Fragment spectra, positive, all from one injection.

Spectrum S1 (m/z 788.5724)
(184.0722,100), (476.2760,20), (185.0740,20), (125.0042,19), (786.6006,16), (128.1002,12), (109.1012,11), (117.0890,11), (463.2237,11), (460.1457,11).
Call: By mass alone: 109.1012 C8H13+. No formula scored well. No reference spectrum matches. It comes off at 6.7 min.

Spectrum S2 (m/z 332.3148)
(284.2922,100) [C18H38NO+ (CH4O2 lost)], (285.2976,31), (118.0854,31) [C5H12NO2+], (314.2979,27), (332.3128,25) [precursor], (88.0755,24) [C4H10NO+], (270.2745,14), (252.3070,9), (89.0774,9), (228.0418,9).
Call: Best ion formula, uncertain: C19H42NO3+. Confidence 0.60. It comes off at 6.6 min.

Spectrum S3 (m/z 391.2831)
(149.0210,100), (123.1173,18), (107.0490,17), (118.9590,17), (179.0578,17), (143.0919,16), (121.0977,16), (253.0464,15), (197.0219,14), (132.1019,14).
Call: Composition C24H39O4+; not identified further. Some main peaks are unassigned, so the spectrum may be mixed. It comes off at 4.2 min.

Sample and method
Species named by the depositors: Homo sapiens
Acquired on: maXis
Preparation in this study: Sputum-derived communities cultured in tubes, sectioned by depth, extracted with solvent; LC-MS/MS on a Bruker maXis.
Sample: material: sputum culture section; treatment: tobramycin
Data set: 3D WinCF Tubes
Tags: cystic fibrosis
Repository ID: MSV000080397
